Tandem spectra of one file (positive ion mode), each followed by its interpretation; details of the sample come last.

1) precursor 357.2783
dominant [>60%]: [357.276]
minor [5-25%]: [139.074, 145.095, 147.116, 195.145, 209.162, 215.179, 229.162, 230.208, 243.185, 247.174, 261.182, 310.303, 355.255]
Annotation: The ion is C24H37O2+. A better scan would help confirm this. Retention 10.2 min.

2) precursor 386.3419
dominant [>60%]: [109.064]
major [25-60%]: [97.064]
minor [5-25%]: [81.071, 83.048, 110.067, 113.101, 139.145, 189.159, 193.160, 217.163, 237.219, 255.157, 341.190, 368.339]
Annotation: Candidate ion formulas, none certain: C26H44NO+, score 0.54. Top candidate: [M+H]+ of C26H43NO. Assuming C26H44NO+: peaks explained: 109.064 C7H9O+, 97.064 C6H9O+, 83.048 C5H7O+. Retention 9.5 min.

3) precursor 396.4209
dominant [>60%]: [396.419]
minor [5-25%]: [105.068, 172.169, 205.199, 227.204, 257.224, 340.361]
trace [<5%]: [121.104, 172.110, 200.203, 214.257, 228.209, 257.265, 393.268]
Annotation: Best ion formula, uncertain: C26H54NO+. A better scan would help confirm this. Retention 9.4 min.

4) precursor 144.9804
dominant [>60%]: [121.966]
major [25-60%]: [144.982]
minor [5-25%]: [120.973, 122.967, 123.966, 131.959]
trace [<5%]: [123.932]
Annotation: Reads as inorganic or metal-containing ion. Retention 10.1 min.

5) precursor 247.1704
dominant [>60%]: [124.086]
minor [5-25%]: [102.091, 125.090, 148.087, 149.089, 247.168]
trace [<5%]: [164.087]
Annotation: Best ion formula, uncertain: C16H23O2+. A better scan would help confirm this. Much of the strong signal is not assigned to this ion. Retention 9.6 min.

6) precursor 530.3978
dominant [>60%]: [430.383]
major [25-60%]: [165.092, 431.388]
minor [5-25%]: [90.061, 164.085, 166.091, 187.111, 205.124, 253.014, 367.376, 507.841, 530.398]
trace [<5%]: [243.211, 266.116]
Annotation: Best ion formula, uncertain: C34H53NNaO2+. This ion alone may not settle the call. Retention 9.2 min.

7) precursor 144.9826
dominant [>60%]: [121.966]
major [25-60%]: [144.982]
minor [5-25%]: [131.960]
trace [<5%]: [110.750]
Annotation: Best ion formula, uncertain: C5H2N2NaS+. A better scan would help confirm this. Much of the strong signal is not assigned to this ion. Retention 10.1 min.

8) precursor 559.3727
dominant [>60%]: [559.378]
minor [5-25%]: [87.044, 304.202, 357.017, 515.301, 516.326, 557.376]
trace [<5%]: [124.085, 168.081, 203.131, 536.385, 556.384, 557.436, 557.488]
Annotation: Low-mass fragments fit 87.044 C4H7O2+. Retention 10.1 min.

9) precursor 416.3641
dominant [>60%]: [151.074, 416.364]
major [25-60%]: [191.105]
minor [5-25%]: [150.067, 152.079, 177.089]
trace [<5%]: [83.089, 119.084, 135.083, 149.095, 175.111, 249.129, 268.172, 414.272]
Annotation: Candidate ion formulas, none certain: C26H46N3O+, score 0.11. Retention 9.4 min.

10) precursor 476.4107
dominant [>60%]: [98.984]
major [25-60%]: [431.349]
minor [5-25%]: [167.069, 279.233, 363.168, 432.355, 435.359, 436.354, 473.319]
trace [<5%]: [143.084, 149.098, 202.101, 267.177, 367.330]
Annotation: Best ion formula, uncertain: C30H54NO3+. A better scan would help confirm this. Much of the strong signal is not assigned to this ion. Retention 9.2 min.

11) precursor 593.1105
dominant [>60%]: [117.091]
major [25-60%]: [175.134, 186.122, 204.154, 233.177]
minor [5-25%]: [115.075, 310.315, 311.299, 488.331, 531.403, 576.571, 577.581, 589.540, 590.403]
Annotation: Low-mass fragments fit 117.091 C6H13O2+. Retention 9.3 min.

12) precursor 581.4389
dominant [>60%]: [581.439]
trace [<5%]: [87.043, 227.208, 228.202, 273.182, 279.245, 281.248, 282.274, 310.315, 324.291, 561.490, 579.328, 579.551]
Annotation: Best ion formula, uncertain: C32H62NaO7+. This ion alone may not settle the call. Retention 9.2 min.

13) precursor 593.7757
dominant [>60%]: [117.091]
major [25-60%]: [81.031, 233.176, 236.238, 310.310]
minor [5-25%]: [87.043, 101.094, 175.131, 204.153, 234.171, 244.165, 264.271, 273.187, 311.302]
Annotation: Low-mass fragments fit 87.043 C4H7O2+. Retention 9.3 min.

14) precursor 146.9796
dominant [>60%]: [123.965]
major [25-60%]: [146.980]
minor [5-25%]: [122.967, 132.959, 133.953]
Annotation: Reads as inorganic or metal-containing ion. Retention 10.0 min.

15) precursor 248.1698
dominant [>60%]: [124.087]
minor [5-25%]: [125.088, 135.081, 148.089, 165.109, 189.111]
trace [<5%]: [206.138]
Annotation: Best ion formula, uncertain: C12H19N6+. What was isolated is the M+1 isotope of that ion. Retention 10.2 min.

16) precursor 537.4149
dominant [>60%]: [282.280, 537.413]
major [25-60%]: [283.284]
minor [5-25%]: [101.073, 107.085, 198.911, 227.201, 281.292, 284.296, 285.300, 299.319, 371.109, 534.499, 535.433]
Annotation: Best ion formula, uncertain: C30H58NaO6+. This ion alone may not settle the call. Retention 9.3 min.

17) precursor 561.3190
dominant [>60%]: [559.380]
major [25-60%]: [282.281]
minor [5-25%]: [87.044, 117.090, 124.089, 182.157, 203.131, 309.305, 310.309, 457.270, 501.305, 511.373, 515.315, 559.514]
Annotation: Mass differences fit CH2O2 to 515.315. Low-mass fragments fit 87.044 C4H7O2+. Retention 9.7 min.

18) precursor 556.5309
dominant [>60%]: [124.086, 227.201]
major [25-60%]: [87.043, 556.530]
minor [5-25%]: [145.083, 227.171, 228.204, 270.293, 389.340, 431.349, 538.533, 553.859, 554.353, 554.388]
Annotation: Best ion formula, uncertain: C34H70NO4+. Retention 9.3 min.

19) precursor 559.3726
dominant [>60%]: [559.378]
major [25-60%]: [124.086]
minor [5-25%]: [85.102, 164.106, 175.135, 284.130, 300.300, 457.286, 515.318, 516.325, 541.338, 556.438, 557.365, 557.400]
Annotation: Low-mass fragments fit 124.086 C6H10N3+, 85.102 C6H13+. Retention 9.6 min.

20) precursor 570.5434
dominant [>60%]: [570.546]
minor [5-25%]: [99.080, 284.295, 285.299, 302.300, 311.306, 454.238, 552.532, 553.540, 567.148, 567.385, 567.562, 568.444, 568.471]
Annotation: The ion is C35H72NO4+. A better scan would help confirm this. Retention 9.6 min.

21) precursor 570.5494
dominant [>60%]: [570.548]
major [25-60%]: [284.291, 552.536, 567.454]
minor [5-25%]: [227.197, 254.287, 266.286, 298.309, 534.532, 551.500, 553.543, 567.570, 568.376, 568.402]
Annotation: The ion is C35H72NO4+. A better scan would help confirm this. Retention 9.6 min.

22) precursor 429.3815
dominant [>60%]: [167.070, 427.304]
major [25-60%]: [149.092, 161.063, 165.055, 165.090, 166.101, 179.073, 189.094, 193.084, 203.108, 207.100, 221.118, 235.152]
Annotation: Unassigned. Retention 9.2 min.

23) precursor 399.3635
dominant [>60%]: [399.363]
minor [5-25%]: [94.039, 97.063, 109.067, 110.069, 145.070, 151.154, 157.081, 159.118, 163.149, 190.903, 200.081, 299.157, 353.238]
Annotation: The ion is C28H47O+. A better scan would help confirm this. Retention 9.6 min.

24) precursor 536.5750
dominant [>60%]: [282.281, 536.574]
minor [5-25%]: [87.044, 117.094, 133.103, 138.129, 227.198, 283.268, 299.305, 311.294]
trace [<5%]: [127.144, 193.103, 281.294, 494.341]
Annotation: Best ion formula, uncertain: C36H74NO+. A better scan would help confirm this. Retention 9.3 min.

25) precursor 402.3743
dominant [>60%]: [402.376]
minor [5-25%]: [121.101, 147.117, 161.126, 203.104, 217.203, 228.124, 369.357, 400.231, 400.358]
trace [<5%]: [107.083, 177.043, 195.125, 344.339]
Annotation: Low-mass fragments fit 147.117 C11H15+, 121.101 C9H13+. Retention 9.4 min.

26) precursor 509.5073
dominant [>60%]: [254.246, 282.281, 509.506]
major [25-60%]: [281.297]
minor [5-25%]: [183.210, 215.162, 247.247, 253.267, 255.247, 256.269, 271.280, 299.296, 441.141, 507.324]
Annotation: Best ion formula, uncertain: C32H65N2O2+. A better scan would help confirm this. Retention 9.7 min.

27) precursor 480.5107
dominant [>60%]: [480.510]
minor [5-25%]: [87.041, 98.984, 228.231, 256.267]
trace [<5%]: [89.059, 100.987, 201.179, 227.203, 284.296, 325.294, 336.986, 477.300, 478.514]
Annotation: Best ion formula, uncertain: C32H66NO+. A better scan would help confirm this. Retention 9.4 min.

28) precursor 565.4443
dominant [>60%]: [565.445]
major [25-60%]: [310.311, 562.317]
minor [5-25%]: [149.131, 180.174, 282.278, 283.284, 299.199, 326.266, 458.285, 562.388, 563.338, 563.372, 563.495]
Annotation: Best ion formula, uncertain: C32H62NaO6+. This ion alone may not settle the call. Much of the strong signal is not assigned to this ion. Retention 9.7 min.

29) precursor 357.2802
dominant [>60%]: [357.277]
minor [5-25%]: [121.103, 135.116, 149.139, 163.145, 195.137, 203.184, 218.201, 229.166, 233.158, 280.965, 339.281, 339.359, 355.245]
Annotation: The ion is C24H37O2+. A better scan would help confirm this. Retention 9.7 min.

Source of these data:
Source: Homo sapiens
Instrument: maXis impact HD
Sample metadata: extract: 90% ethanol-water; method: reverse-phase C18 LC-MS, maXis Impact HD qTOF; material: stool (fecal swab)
Study: American Gut Phase 1 - Metabolomics
Keywords: human, stool, fecal, metabolome
Accession: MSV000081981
